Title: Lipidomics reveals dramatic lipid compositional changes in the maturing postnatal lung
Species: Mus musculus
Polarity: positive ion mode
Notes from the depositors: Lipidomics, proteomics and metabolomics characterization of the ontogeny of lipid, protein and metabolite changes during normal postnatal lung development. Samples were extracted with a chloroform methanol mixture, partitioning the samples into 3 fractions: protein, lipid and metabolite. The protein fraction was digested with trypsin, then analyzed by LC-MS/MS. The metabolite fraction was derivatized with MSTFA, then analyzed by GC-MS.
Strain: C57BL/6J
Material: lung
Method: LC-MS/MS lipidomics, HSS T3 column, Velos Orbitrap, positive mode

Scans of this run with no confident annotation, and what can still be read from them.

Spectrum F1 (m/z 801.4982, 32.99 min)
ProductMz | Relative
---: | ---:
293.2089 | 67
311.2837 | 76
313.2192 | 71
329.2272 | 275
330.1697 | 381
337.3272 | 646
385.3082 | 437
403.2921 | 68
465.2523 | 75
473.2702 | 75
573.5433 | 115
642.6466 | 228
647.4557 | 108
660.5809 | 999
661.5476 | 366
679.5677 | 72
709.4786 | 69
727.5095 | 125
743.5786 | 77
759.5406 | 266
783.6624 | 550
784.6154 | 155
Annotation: Ion formula probably C46H74O9P+. Another ion of the same compound would help confirm this. Some main peaks are unassigned, so the spectrum may be mixed.

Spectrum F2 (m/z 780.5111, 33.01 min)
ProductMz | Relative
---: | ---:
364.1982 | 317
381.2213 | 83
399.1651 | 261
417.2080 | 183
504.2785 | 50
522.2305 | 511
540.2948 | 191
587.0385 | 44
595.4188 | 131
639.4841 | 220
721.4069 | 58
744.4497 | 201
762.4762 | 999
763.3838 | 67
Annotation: Likely formula C43H74NO9P ([M+H]+, ion C43H75NO9P+). This scan alone may not settle the call. Confidence 0.71.
Peak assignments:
  639.4841: C41H68O3P+
  762.4762: C43H71O9P+•

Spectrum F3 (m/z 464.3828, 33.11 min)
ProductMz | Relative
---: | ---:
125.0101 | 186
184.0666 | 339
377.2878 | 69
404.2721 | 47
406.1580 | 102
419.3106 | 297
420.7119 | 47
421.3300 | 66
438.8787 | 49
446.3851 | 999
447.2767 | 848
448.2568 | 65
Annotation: Composition C25H55NO4P+; not identified further. This scan alone may not settle the call.

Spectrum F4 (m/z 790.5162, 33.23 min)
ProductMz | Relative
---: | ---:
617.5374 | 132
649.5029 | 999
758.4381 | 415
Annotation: Ion formula probably C41H77NO11P+. Confidence 0.86.
Peak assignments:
  649.5029: C39H69O7+

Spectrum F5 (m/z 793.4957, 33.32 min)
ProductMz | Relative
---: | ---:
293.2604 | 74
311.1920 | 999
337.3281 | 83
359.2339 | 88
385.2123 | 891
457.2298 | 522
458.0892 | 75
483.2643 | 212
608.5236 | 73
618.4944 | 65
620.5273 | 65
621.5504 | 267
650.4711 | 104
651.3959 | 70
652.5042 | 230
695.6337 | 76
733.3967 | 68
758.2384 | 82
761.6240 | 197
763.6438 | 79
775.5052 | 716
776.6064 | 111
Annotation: Ion formula probably C44H74O10P+.
Peak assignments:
  651.3959: C36H60O8P+
  652.5042: C42H68O5+•

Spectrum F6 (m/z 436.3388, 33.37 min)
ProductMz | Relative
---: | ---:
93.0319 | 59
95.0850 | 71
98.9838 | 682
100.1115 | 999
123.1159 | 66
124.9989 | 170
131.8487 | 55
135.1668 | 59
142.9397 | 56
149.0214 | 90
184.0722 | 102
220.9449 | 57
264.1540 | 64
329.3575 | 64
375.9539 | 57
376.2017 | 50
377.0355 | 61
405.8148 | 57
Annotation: Small ions: 123.1159 C9H15+, 100.1115 C6H14N+, 95.0850 C7H11+.

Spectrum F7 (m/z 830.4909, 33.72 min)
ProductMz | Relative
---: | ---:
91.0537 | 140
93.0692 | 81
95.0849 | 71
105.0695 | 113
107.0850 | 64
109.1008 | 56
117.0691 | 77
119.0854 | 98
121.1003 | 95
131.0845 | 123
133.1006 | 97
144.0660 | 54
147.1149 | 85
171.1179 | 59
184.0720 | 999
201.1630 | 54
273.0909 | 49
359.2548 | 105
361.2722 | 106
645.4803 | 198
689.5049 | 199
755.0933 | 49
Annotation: Likely formula C46H72NO10P ([M+H]+, ion C46H73NO10P+). Confidence 0.74.
Peak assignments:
  91.0537: C7H7+
  93.0692: C7H9+
  95.0849: C7H11+
  105.0695: C8H9+
  107.0850: C8H11+
  109.1008: C8H13+
  117.0691: C9H9+
  119.0854: C9H11+
  121.1003: C9H13+
  131.0845: C10H11+
  133.1006: C10H13+
  184.0720: C5H15NO4P+
  201.1630: C15H21+
  359.2548: C23H35O3+
  361.2722: C23H37O3+
  689.5049: C45H70O3P+

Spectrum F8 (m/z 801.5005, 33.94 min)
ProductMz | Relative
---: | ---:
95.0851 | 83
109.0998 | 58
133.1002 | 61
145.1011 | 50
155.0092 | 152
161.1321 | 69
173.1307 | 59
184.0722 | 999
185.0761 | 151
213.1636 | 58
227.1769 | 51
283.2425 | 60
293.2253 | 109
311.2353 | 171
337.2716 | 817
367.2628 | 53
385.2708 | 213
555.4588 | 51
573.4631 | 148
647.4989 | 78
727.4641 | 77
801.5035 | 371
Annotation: Small ions: 173.1307 C13H17+, 161.1321 C12H17+, 145.1011 C11H13+, 133.1002 C10H13+, 109.0998 C8H13+, 95.0851 C7H11+.

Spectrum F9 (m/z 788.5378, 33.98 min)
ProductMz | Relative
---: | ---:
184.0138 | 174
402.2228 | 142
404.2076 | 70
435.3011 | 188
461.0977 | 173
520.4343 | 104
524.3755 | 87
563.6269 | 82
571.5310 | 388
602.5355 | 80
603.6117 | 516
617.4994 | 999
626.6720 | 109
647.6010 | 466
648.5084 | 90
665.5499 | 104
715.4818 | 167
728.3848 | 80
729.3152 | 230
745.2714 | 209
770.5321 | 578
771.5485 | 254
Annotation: Ion formula probably C42H79NO10P+. Confidence 0.66.
Peak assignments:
  184.0138: C7H7NO3P+
  402.2228: C16H37NO8P+
  435.3011: C26H44O3P+
  520.4343: C32H58NO4+
  648.5084: C39H71NO4P+
  770.5321: C42H77NO9P+

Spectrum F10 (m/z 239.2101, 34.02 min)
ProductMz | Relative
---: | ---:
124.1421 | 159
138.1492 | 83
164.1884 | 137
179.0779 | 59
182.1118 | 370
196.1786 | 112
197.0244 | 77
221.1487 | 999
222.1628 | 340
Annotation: Composition C14H27N2O+; not identified further. This scan alone may not settle the call. Some main peaks are unassigned, so the spectrum may be mixed.

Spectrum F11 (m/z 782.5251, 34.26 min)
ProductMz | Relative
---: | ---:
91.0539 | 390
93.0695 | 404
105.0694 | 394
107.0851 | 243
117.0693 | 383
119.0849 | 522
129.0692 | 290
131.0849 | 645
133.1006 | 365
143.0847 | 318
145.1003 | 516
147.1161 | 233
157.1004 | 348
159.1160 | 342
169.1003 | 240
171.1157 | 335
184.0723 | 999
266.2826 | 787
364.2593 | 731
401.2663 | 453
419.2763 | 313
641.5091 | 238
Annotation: Ion formula probably C43H77NO9P+. Confidence 0.74.
Peak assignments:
  91.0539: C7H7+
  93.0695: C7H9+
  105.0694: C8H9+
  107.0851: C8H11+
  117.0693: C9H9+
  119.0849: C9H11+
  129.0692: C10H9+
  131.0849: C10H11+
  133.1006: C10H13+
  143.0847: C11H11+
  145.1003: C11H13+
  147.1161: C11H15+
  157.1004: C12H13+
  159.1160: C12H15+
  169.1003: C13H13+
  171.1157: C13H15+
  184.0723: C5H15NO4P+
  266.2826: C18H36N+
  364.2593: C18H39NO4P+
  401.2663: C25H37O4+
  419.2763: C25H39O5+

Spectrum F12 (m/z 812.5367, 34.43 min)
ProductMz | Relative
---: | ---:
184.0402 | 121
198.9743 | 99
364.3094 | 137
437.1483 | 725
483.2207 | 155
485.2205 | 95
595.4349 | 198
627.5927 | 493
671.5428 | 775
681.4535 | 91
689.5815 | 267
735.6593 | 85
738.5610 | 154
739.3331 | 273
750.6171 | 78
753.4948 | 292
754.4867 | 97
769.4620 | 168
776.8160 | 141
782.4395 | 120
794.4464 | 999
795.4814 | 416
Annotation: Ion formula probably C44H79NO10P+. This scan alone may not settle the call.

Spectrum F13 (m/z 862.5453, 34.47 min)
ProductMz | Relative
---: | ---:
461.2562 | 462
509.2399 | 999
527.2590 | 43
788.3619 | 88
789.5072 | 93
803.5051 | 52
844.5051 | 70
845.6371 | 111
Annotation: Ion formula probably C46H82NNaO10P+. This scan alone may not settle the call.

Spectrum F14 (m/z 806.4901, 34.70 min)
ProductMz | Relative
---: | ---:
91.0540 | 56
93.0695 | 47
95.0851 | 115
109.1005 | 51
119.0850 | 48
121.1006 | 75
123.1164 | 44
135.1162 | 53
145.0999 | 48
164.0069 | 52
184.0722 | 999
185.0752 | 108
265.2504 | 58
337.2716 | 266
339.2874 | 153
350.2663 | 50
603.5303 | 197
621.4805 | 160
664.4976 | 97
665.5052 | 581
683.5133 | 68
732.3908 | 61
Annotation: Likely formula C44H72NO10P ([M+H]+, ion C44H73NO10P+). Likely class: Glycerophospholipids. Confidence 0.84.
Peak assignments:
  91.0540: C7H7+
  93.0695: C7H9+
  95.0851: C7H11+
  109.1005: C8H13+
  119.0850: C9H11+
  121.1006: C9H13+
  123.1164: C9H15+
  135.1162: C10H15+
  145.0999: C11H13+
  184.0722: C5H15NO4P+
  265.2504: C18H33O+
  337.2716: C21H37O3+
  339.2874: C21H39O3+
  350.2663: C21H36NO3+
  665.5052: C43H70O3P+

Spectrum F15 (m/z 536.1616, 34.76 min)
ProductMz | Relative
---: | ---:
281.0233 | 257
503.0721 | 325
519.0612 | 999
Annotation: Likely siloxane background ion. This scan alone may not settle the call. Confidence 0.93.
